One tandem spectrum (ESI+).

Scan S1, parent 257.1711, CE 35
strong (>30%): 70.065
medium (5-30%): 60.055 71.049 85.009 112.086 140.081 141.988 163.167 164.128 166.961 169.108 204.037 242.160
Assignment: Unassigned. Observed at 657 s.

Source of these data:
Organism or sample type: Homo sapiens
Acquired on: Obitrap ID-X Tribrid
Study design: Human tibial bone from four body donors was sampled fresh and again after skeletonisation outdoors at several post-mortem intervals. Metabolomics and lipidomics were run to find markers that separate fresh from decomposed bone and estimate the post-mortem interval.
Run details: decomposition stage: Skeletonised; method: HILIC, positive ESI, metabolomics; clinical group: deceased body donor; material: tibial bone; time: 834 days post-mortem
Dataset: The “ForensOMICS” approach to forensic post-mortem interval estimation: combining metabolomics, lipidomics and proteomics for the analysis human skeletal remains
